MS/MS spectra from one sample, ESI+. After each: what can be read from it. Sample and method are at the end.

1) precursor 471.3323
89.059 33
113.134 12 C8H17+
121.063 74 C8H9O+
128.061 12
133.087 66
147.081 23 C10H11O+
150.067 13
165.089 32
177.117 14
178.119 12
191.113 19
221.137 13
227.127 14 C12H19O4+
233.185 44
235.130 19
236.900 15
243.147 12
259.210 14
277.219 23
300.977 15
321.253 21
359.205 100 C18H31O7+
360.209 41
361.210 18
408.750 24
465.313 13
468.754 14
471.329 85 C26H47O7+ (precursor)
ID: Best ion formula, uncertain: C26H47O7+. A better scan would help confirm this. (p = 0.82). RT = 463 s.
Ranked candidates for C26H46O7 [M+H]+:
15% CC(C)(C)CC(C)(C)c1ccc(OCCOCCOCCOCCOCCOCCO)cc1
7% CCCCCCCCc1ccc(OCCOCCOCCOCCOCCOCCO)cc1
5% CCCCCCCCOCCOCCOCCOCCOCCOCCOc1ccccc1
4% CC(C)CCCCCc1ccccc1OCCOCCOCCOCCOCCOCCO
69% not listed

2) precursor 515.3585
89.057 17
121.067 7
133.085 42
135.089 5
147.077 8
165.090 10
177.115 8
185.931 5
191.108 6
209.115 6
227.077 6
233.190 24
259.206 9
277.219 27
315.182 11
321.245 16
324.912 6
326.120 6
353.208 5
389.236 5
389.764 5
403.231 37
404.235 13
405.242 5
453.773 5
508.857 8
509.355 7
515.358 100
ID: Best ion formula, uncertain: C28H51O8+. RT = 463 s

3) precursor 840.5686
89.061 14 C4H9O2+
121.064 4 C8H9O+
133.085 13
144.098 3
149.095 3 C10H13O+
150.069 4
163.110 2 C11H15O+
165.094 4
209.119 4
210.125 11 C15H16N+
233.189 19
243.123 3 C12H19O5+
263.148 3 C12H23O6+
271.160 3
277.220 8
287.149 2 C14H23O6+
288.980 3 C9H5O11+
321.243 2 C20H33O3+
334.907 3
390.823 3
507.298 3
582.776 3
740.700 3
779.004 3
823.543 14 C42H79O15+ (NH3 lost)
824.542 8
832.129 3
840.565 100 C42H82NO15+ (precursor)
ID: The ion is C42H82NO15+. A better scan would help confirm this. (p = 0.92). RT = 463 s

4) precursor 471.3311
87.044 16 C4H7O2+
89.059 66
90.063 12
113.134 17
119.085 17 C9H11+
133.083 26
133.100 14
159.113 11
165.094 18
175.089 13
177.110 41
189.076 12 C8H13O5+
195.125 13
220.880 11
233.189 52
243.151 12
253.147 16
277.215 40 C18H29O2+
278.229 19
300.998 14
307.246 16 C16H35O5+
311.019 12
359.205 100 C18H31O7+
360.216 20
401.259 15
427.301 12 C24H43O6+ (C2H4O lost)
441.174 13
471.332 65 C26H47O7+ (precursor)
ID: Best ion formula, uncertain: C26H47O7+. (p = 0.60). RT = 464 s.
Ranked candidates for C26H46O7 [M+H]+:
15% CC(C)(C)CC(C)(C)c1ccc(OCCOCCOCCOCCOCCOCCO)cc1
14% CCCCCCCCc1ccc(OCCOCCOCCOCCOCCOCCO)cc1
8% CC(C)CCCCCc1ccccc1OCCOCCOCCOCCOCCOCCO
8% CCCCCCCCOCCOCCOCCOCCOCCOCCOc1ccccc1
55% not listed

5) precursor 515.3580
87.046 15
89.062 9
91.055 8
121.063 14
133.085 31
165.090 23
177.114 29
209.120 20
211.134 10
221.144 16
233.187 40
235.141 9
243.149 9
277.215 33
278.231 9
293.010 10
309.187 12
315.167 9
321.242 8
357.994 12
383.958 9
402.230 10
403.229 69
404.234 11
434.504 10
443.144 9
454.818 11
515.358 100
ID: Best ion formula, uncertain: C28H51O8+. RT = 465 s

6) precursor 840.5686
87.044 5 C4H7O2+
89.059 11 C4H9O2+
121.064 4 C8H9O+
133.064 3 C9H9O+
133.086 10
135.081 2 C9H11O+
145.065 3 C10H9O+
147.079 5 C10H11O+
149.095 4 C10H13O+
157.083 3
165.090 8 C10H13O2+
171.059 3
177.115 3
233.186 16
234.201 4
235.023 3 C11H7O6+
259.123 3
277.217 14 C18H29O2+
278.211 3 C17H28NO2+
318.936 4
472.802 3
600.797 3
611.770 3
617.264 3
683.811 3
823.539 12 C42H79O15+ (NH3 lost)
824.530 4 C41H78NO15+ (CH4 lost)
840.571 100 C42H82NO15+ (precursor)
ID: The ion is C42H82NO15+. A better scan would help confirm this. (p = 0.92). RT = 465 s

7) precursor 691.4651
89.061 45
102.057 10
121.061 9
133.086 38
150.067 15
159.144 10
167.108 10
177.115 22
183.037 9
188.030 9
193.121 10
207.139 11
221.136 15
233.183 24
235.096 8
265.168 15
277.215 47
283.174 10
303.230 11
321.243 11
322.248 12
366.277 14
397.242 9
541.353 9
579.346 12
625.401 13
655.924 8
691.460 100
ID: Best ion formula, uncertain: C36H67O12+. A better scan would help confirm this. RT = 466 s

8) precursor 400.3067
89.059 42
93.072 4
121.065 16 C8H9O+
122.068 13
133.089 9
134.089 6
147.079 4 C10H11O+
165.087 16
166.091 7
169.000 5
177.113 9
178.110 6
221.058 5
222.007 4
233.194 14
260.126 3
271.152 100 C14H23O5+
272.153 22
275.222 4 C15H31O4+
277.219 6
284.274 11
299.081 6
299.162 7
326.903 9
330.973 5
383.280 49 C22H39O5+ (NH3 lost)
384.282 4
400.304 9 C22H42NO5+ (precursor)
ID: The ion is C22H42NO5+. A better scan would help confirm this. (p = 0.95). RT = 466 s

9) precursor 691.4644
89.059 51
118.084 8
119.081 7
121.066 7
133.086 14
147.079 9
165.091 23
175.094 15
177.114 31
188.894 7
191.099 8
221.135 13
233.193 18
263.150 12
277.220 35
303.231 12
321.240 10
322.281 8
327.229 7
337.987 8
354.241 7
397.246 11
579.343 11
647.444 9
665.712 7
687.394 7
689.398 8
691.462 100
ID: Best ion formula, uncertain: C36H67O12+. A better scan would help confirm this. RT = 467 s

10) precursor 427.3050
89.060 45
113.132 10 C8H17+
121.067 35
133.086 24
148.083 11
149.007 19 C4H5O6+
165.093 20
209.146 13
210.117 9
234.964 10
243.118 12
259.022 9
271.157 8
277.099 8
277.215 16 C18H29O2+
291.910 9
313.665 9
315.181 100 C16H27O6+
316.177 16
320.975 12
323.909 11
334.097 10
334.873 14
341.879 11
353.221 15
361.240 9
378.872 14
386.232 10
ID: Best ion formula, uncertain: C24H43O6+. (p = 0.60). RT = 467 s.
Ranked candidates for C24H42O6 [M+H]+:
20% CCCCC(CCC)OCCOCCOCCOCCOCCOc1ccccc1
17% CC(C)(C)CC(C)(C)c1ccc(OCCOCCOCCOCCOCCO)cc1
6% CCCCCCCCc1ccc(OCCOCCOCCOCCOCCO)cc1
5% CCCCCCCCOCCOCCOCCOCCOCCOc1ccccc1
3% CCCCCC(C)(C)c1ccc(OCCOCCOCCOCCOCCO)cc1
49% not listed

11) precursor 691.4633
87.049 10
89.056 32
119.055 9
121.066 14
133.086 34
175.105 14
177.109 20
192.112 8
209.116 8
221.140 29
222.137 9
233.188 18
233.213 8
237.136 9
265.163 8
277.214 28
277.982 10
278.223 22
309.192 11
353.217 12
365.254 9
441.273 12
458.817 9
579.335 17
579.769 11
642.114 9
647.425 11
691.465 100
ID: Best ion formula, uncertain: C36H67O12+. A better scan would help confirm this. RT = 468 s

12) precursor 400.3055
121.065 23 C8H9O+
133.074 6
147.081 5 C10H11O+
159.107 4
162.100 4
165.095 12
177.108 4
198.973 6
199.074 7
209.120 7
212.847 6
226.961 4
234.184 4
250.974 4
268.128 9
271.155 100 C14H23O5+
272.161 8
274.159 4
297.065 5
330.976 5
354.893 6
357.001 6
363.902 4
383.277 42 C22H39O5+ (NH3 lost)
383.327 4
384.276 8 C21H38NO5+ (CH4 lost)
394.861 6
400.303 8 C22H42NO5+ (precursor)
ID: Tentatively Triton X-45(n=4), CC(C)(C)CC(C)(C)c1ccc(OCCOCCOCCOCCO)cc1 (C22H38O5, [M+NH4]+). (p = 0.66). RT = 469 s.
Ranked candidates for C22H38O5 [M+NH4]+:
66% Triton X-45(n=4), CC(C)(C)CC(C)(C)c1ccc(OCCOCCOCCOCCO)cc1
34% not listed

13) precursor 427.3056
89.056 22
90.977 22
99.986 12
119.049 11 C8H7O+
121.063 45
128.949 9
133.064 17 C9H9O+
133.085 50
159.081 12 C11H11O+
165.090 34 C10H13O2+
177.107 11
207.064 16 C11H11O4+
209.118 11 C12H17O3+
233.192 11
275.847 9
277.217 23 C18H29O2+
279.013 9
300.964 10
303.226 9
315.181 100 C16H27O6+
316.191 25
317.182 9
317.208 14
321.243 15 C20H33O3+
325.327 9
364.726 15
365.717 11
427.302 59 C24H43O6+ (precursor)
ID: Best ion formula, uncertain: C24H43O6+. (p = 0.56). RT = 469 s.
Ranked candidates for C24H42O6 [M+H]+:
19% CCCCC(CCC)OCCOCCOCCOCCOCCOc1ccccc1
11% CC(C)(C)CC(C)(C)c1ccc(OCCOCCOCCOCCOCCO)cc1
7% CCCCCCCCc1ccc(OCCOCCOCCOCCOCCO)cc1
4% CCCCCC(C)(C)c1ccc(OCCOCCOCCOCCOCCO)cc1
4% CCCCCCCCc1ccccc1OCCOCCOCCOCCOCCO
55% not listed

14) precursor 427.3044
89.059 26
99.984 7
133.084 15
134.958 10
163.032 7
165.090 25 C10H13O2+
183.110 10
209.117 19 C12H17O3+
217.178 14 C12H25O3+
233.197 17
251.157 8
271.149 8
277.200 20 C14H29O5+
278.219 13
310.950 9
315.180 100 C16H27O6+
316.179 11
318.911 8
321.242 14 C20H33O3+
328.895 9
342.937 12
365.220 12
372.850 15
383.894 10
385.109 8
409.186 11
425.082 10
427.310 40
ID: Tentatively CC(C)(C)CC(C)(C)c1ccc(OCCOCCOCCOCCOCCO)cc1 (C24H42O6, [M+H]+). Class: Benzene and substituted derivatives. A better scan would help confirm this. (p = 0.68). RT = 470 s.
Ranked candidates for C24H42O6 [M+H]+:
68% CC(C)(C)CC(C)(C)c1ccc(OCCOCCOCCOCCOCCO)cc1
32% not listed

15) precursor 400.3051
113.132 7 C8H17+
121.059 9
133.081 5
147.077 7
152.043 6
165.089 6 C10H13O2+
169.016 4
177.118 3
194.979 9
227.133 5
233.188 13
233.960 12
268.879 7
271.080 7
271.153 100 C14H23O5+
272.151 20 C13H22NO5+
273.154 6
277.219 10
278.215 5
283.267 6
330.906 4
341.235 8
363.904 7
383.277 86 C22H39O5+ (NH3 lost)
383.324 10
384.284 32
385.213 7
392.750 8
ID: The ion is C22H42NO5+. A better scan would help confirm this. (p = 0.92). RT = 471 s

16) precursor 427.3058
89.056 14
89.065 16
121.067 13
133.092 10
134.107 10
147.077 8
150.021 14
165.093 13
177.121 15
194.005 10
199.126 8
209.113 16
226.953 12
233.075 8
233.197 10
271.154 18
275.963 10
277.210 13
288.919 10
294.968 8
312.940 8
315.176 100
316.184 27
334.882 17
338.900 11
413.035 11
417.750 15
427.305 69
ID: The ion is C24H43O6+. A better scan would help confirm this. RT = 471 s

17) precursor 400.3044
90.065 10
121.063 31 C8H9O+
122.071 7
133.087 14
147.079 8 C10H11O+
165.091 24 C10H13O2+
175.111 6 C12H15O+
177.104 9
199.079 7
200.918 5
203.182 6
209.122 14
215.105 7 C14H15O2+
233.135 9
233.172 9 C12H25O4+
271.154 100 C14H23O5+
272.160 14
296.988 9
306.023 9
315.062 6
340.965 5
381.162 7
383.278 92 C22H39O5+ (NH3 lost)
383.336 5
384.284 8
384.956 6
385.286 8
385.752 5
ID: Tentatively Triton X-45(n=4), CC(C)(C)CC(C)(C)c1ccc(OCCOCCOCCOCCO)cc1 (C22H38O5, [M+NH4]+). Class: Benzene and substituted derivatives. (p = 0.66). RT = 472 s.
Ranked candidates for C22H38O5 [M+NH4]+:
66% Triton X-45(n=4), CC(C)(C)CC(C)(C)c1ccc(OCCOCCOCCOCCO)cc1
34% not listed

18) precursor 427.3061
89.056 22
121.069 27
122.064 7
133.084 31
147.078 14
165.089 28 C10H13O2+
167.023 10
205.162 6
227.122 8
233.197 9
233.295 9
267.155 6
277.216 47 C18H29O2+
277.248 7
288.919 9
295.937 6
305.988 8
315.181 100 C16H27O6+
316.182 14
333.020 7
353.217 14
361.008 6
364.733 9
376.065 13
378.932 9
420.786 9
425.072 6
427.306 21 C24H43O6+ (precursor)
ID: Tentatively CC(C)(C)CC(C)(C)c1ccc(OCCOCCOCCOCCOCCO)cc1 (C24H42O6, [M+H]+). Class: Benzene and substituted derivatives. A better scan would help confirm this. (p = 0.68). RT = 472 s.
Ranked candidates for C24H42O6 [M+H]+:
68% CC(C)(C)CC(C)(C)c1ccc(OCCOCCOCCOCCOCCO)cc1
32% not listed

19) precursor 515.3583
87.048 9
89.058 12
91.052 12
113.133 9 C8H17+
117.031 7
121.064 21 C8H9O+
122.067 7
133.086 40
163.114 8
165.093 13
177.108 17
211.133 10 C12H19O3+
219.252 8
221.136 11
233.190 30
259.206 16 C18H27O+
277.216 28 C18H29O2+
278.238 8
306.874 8
322.253 12
387.194 10
403.228 55 C20H35O8+
406.033 8
449.923 9
471.292 8 C25H43O8+ (C3H8 lost)
511.310 10
511.348 10
515.354 100 C28H51O8+ (precursor)
ID: Best ion formula, uncertain: C28H51O8+. (p = 0.60). RT = 473 s.
Ranked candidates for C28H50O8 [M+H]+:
37% CC(C)(C)CC(C)(C)c1ccc(OCCOCCOCCOCCOCCOCCOCCO)cc1
7% CCCCCCCCc1ccc(OCCOCCOCCOCCOCCOCCOCCO)cc1
56% not listed

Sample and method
Organism or sample type: Citrus sinensis
Mass spectrometer: maXis 4G
Sample: extract: ethanol (100%); material: leaf
Data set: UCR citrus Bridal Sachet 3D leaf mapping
